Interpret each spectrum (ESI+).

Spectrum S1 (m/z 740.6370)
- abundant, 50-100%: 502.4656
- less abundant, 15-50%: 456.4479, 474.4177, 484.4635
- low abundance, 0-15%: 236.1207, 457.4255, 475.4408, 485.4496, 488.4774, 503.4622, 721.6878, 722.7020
Ion formula C44H86NO7+; adduct and structure open. This scan alone may not settle the call. It comes off at 22.9 min.

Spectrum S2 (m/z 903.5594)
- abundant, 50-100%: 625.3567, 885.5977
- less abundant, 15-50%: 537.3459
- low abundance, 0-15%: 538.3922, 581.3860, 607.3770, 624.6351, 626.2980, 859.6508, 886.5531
Tentative composition C55H75N4O7+. This scan alone may not settle the call. It comes off at 22.8 min.
Fragment ions: m/z 537.3459 C36H45N2O2+; m/z 625.3567 C34H49N4O7+

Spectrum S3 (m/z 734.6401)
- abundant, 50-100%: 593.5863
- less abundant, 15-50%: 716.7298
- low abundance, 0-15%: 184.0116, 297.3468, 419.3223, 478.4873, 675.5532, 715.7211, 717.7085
Tentative composition C42H89NO6P+. This scan alone may not settle the call. It comes off at 22.9 min.
Fragment ions: m/z 593.5863 C39H77O3+

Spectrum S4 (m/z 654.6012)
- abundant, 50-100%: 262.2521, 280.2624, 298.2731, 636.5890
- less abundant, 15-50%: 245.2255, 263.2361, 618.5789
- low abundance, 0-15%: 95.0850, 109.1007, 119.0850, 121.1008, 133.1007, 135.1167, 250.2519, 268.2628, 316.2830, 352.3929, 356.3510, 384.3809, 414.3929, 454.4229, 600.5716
C40H80NO5+; most likely C40H79NO5 as [M+H]+. No structure assigned. Likely class: Sphingolipids. It comes off at 22.7 min.
Fragment ions: m/z 95.0850 C7H11+; m/z 109.1007 C8H13+; m/z 119.0850 C9H11+; m/z 121.1008 C9H13+; m/z 133.1007 C10H13+; m/z 135.1167 C10H15+; m/z 245.2255 C18H29+; m/z 250.2519 C17H32N+; m/z 262.2521 C18H32N+; m/z 263.2361 C18H31O+; m/z 268.2628 C17H34NO+; m/z 280.2624 C18H34NO+; m/z 298.2731 C18H36NO2+; m/z 316.2830 C18H38NO3+; m/z 352.3929 C24H50N+; m/z 356.3510 C22H46NO2+; m/z 384.3809 C24H50NO2+; m/z 414.3929 C25H52NO3+; m/z 454.4229 C28H56NO3+; m/z 600.5716 C40H74NO2+ (loss of 3 H2O); m/z 618.5789 C40H76NO3+ (loss of 2 H2O); m/z 636.5890 C40H78NO4+ (loss of H2O)

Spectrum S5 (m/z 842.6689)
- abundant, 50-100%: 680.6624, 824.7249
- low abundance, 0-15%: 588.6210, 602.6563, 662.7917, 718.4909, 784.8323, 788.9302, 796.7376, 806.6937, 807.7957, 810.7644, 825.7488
Tentative composition C48H92NO10+. This scan alone may not settle the call. It comes off at 22.6 min.

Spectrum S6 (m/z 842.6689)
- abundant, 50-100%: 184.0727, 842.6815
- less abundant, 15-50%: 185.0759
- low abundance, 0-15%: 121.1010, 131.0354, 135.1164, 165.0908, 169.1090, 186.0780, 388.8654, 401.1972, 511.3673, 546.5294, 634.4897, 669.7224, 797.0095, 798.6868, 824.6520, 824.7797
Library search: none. No confident formula. Fragments with one fitting formula: 135.1164 C10H15+, 121.1010 C9H13+. It comes off at 22.6 min.

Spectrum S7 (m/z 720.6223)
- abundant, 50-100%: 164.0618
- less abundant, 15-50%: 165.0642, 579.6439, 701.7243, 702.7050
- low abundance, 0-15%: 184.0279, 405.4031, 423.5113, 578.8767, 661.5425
Tentatively the lipid LPC O-33:0 (C41H86NO6P, [M+H]+). This scan alone may not settle the call. It comes off at 22.7 min.
Fragment ions: m/z 579.6439 C40H83O+

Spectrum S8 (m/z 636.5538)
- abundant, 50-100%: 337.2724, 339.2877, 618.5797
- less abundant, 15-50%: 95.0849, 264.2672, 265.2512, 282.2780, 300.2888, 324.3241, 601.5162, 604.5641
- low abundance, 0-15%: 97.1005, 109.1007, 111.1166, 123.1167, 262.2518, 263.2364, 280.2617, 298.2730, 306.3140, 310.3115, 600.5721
Ion formula C39H74NO5+; adduct and structure open. Likely class: Glycerolipids. It comes off at 22.8 min.
Fragment ions: m/z 95.0849 C7H11+; m/z 97.1005 C7H13+; m/z 109.1007 C8H13+; m/z 111.1166 C8H15+; m/z 123.1167 C9H15+; m/z 262.2518 C18H32N+; m/z 263.2364 C18H31O+; m/z 264.2672 C18H34N+; m/z 265.2512 C18H33O+; m/z 280.2617 C18H34NO+; m/z 282.2780 C18H36NO+; m/z 298.2730 C18H36NO2+; m/z 300.2888 C18H38NO2+; m/z 306.3140 C21H40N+; m/z 324.3241 C21H42NO+; m/z 337.2724 C21H37O3+; m/z 339.2877 C21H39O3+; m/z 601.5162 C39H69O4+ (loss of H2O + NH3)

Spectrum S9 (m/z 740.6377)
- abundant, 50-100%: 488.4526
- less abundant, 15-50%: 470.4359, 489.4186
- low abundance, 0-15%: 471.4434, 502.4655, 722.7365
Tentative composition C44H86NO7+. This scan alone may not settle the call. It comes off at 22.5 min.

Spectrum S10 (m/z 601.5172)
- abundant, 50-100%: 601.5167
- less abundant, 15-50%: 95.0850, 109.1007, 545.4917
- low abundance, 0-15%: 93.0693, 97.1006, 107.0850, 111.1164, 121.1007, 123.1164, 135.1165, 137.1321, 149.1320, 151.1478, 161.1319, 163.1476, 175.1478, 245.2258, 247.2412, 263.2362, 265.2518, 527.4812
Tentative composition C39H69O4+. It comes off at 22.9 min.
Fragment ions: m/z 93.0693 C7H9+; m/z 95.0850 C7H11+; m/z 97.1006 C7H13+; m/z 107.0850 C8H11+; m/z 109.1007 C8H13+; m/z 111.1164 C8H15+; m/z 121.1007 C9H13+; m/z 123.1164 C9H15+; m/z 135.1165 C10H15+; m/z 137.1321 C10H17+; m/z 149.1320 C11H17+; m/z 151.1478 C11H19+; m/z 161.1319 C12H17+; m/z 163.1476 C12H19+; m/z 175.1478 C13H19+; m/z 245.2258 C18H29+; m/z 247.2412 C18H31+; m/z 263.2362 C18H31O+; m/z 265.2518 C18H33O+; m/z 527.4812 C36H63O2+ (loss of C3H6O2); m/z 545.4917 C36H65O3+ (loss of C3H4O); m/z 601.5167 C39H69O4+ precursor

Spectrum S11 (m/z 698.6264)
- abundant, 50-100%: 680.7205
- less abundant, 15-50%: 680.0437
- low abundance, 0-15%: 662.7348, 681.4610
Ion formula C42H84NO6+; adduct and structure open. This scan alone may not settle the call. Much of the strong signal is not assigned to this ion. It comes off at 22.8 min.

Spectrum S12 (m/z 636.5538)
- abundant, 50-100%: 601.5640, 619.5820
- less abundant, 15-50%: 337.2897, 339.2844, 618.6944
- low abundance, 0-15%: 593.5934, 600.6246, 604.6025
Tentative composition C39H74NO5+. Much of the strong signal is not assigned to this ion. It comes off at 22.8 min.

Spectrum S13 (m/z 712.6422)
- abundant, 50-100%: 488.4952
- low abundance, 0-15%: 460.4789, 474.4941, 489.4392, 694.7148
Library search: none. Ranked ion formulas (unconfirmed): C43H86NO6+ (53% of fragment height). It comes off at 22.9 min.

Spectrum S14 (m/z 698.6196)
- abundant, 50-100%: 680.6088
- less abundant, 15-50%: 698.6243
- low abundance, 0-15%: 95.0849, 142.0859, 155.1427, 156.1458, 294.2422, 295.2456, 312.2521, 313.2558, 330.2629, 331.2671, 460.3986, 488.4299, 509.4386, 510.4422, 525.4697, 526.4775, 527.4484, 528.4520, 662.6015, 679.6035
Likely inorganic or metal-containing ion. This scan alone may not settle the call. It comes off at 22.7 min.

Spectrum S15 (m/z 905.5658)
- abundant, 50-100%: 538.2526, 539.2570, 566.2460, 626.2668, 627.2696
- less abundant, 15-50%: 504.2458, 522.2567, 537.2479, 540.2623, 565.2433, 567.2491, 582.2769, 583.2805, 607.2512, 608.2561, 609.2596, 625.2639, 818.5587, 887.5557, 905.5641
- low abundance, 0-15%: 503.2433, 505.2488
[M+H]+ of C55H74N4O7; a weak lead is C=Cc1c(C)c2cc3nc(c4c5nc(cc6[nH]c(cc1[nH]2)c(C)c6CC)C(C)=C5C(=O)OC4(O)C(=O)OC)C(CCC(=O)OCC=C(C)CCCC(C)CCCC(C)CCCC(C)C)C3C or something close to it. What was isolated is the M+2 isotope of that ion. It comes off at 22.8 min.

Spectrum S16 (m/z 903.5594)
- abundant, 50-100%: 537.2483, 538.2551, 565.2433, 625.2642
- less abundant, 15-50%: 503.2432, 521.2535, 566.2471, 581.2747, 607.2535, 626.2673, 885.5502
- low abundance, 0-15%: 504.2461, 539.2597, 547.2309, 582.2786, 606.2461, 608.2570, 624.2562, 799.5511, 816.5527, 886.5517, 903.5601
[M+H]+ of C55H74N4O7; a weak lead is C=Cc1c(C)c2cc3nc(c4c5nc(cc6[nH]c(cc1[nH]2)c(C)c6CC)C(C)=C5C(=O)OC4(O)C(=O)OC)C(CCC(=O)OCC=C(C)CCCC(C)CCCC(C)CCCC(C)C)C3C or something close to it. It comes off at 22.8 min.
Fragment ions: m/z 537.2483 C32H33N4O4+; m/z 547.2309 C33H31N4O4+; m/z 565.2433 C33H33N4O5+; m/z 581.2747 C34H37N4O5+; m/z 606.2461 C37H36NO7+; m/z 607.2535 C35H35N4O6+; m/z 625.2642 C35H37N4O7+; m/z 885.5502 C55H73N4O6+ (loss of H2O); m/z 903.5601 C55H75N4O7+ precursor
Candidates for C55H74N4O7 [M+H]+, with the chance of each: C=Cc1c(C)c2cc3nc(c4c5nc(cc6[nH]c(cc1[nH]2)c(C)c6CC)C(C)=C5C(=O)OC4(O)C(=O)OC)C(CCC(=O)OCC=C(C)CCCC(C)CCCC(C)CCCC(C)C)C3C (0.62); something else (0.38)

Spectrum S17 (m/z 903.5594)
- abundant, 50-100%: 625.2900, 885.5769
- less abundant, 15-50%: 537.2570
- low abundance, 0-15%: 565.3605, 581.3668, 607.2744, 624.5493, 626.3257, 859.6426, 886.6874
Tentative composition C55H75N4O7+. This scan alone may not settle the call. It comes off at 22.9 min.
Fragment ions: m/z 537.2570 C30H37N2O7+; m/z 624.5493 C45H70N+; m/z 625.2900 C37H41N2O7+

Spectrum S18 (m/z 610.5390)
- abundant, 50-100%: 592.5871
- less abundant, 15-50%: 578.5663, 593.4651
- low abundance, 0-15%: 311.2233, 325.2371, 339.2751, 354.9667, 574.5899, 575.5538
Likely inorganic or metal-containing ion. It comes off at 22.6 min.

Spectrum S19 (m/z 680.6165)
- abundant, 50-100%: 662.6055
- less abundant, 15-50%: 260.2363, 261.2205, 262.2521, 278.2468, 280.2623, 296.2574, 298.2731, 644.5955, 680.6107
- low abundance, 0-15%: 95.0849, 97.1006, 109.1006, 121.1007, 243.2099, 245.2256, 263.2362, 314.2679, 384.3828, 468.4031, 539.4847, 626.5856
C42H82NO5+; most likely C42H81NO5 as [M+H]+. No structure assigned. It comes off at 22.6 min.
Fragment ions: m/z 95.0849 C7H11+; m/z 97.1006 C7H13+; m/z 109.1006 C8H13+; m/z 121.1007 C9H13+; m/z 243.2099 C18H27+; m/z 245.2256 C18H29+; m/z 260.2363 C18H30N+; m/z 261.2205 C18H29O+; m/z 262.2521 C18H32N+; m/z 263.2362 C18H31O+; m/z 278.2468 C18H32NO+; m/z 280.2623 C18H34NO+; m/z 296.2574 C18H34NO2+; m/z 298.2731 C18H36NO2+; m/z 314.2679 C18H36NO3+; m/z 384.3828 C24H50NO2+; m/z 468.4031 C28H54NO4+; m/z 626.5856 C42H76NO2+ (loss of 3 H2O); m/z 644.5955 C42H78NO3+ (loss of 2 H2O); m/z 662.6055 C42H80NO4+ (loss of H2O); m/z 680.6107 C42H82NO5+ precursor

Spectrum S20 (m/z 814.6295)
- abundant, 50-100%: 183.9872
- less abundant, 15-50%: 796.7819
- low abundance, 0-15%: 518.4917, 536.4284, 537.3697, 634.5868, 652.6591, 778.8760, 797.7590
Ion formula C46H89NO8P+; adduct and structure open. It comes off at 22.7 min.

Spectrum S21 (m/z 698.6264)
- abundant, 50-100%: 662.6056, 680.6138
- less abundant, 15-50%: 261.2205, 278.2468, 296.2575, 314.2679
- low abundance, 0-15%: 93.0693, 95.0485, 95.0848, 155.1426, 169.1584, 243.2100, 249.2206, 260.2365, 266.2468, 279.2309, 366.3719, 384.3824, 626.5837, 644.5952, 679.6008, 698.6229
C42H84NO6+; most likely C42H83NO6 as [M+H]+. No structure assigned. It comes off at 22.8 min.
Fragment ions: m/z 95.0485 C6H7O+; m/z 95.0848 C7H11+; m/z 169.1584 C11H21O+; m/z 243.2100 C18H27+; m/z 249.2206 C17H29O+; m/z 260.2365 C18H30N+; m/z 261.2205 C18H29O+; m/z 266.2468 C17H32NO+; m/z 278.2468 C18H32NO+; m/z 279.2309 C18H31O2+; m/z 296.2575 C18H34NO2+; m/z 314.2679 C18H36NO3+; m/z 384.3824 C24H50NO2+; m/z 626.5837 C42H76NO2+ (loss of H8O4); m/z 644.5952 C42H78NO3+ (loss of 3 H2O); m/z 662.6056 C42H80NO4+ (loss of 2 H2O); m/z 680.6138 C42H82NO5+ (loss of H2O); m/z 698.6229 C42H84NO6+ precursor

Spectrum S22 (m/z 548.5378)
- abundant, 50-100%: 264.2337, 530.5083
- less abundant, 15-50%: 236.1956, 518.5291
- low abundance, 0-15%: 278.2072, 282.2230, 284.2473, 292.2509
Ion formula C36H70NO2+; adduct and structure open. This scan alone may not settle the call. It comes off at 22.8 min.

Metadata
Source given for the study: soil microbial community
Acquired on: LTQ Orbitrap Velos Pro
Study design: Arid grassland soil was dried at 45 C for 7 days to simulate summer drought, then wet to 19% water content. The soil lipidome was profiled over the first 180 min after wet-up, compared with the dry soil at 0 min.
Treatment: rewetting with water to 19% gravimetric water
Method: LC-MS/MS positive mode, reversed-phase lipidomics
Time: 30 min after wet-up
Material: arid grassland soil
Study: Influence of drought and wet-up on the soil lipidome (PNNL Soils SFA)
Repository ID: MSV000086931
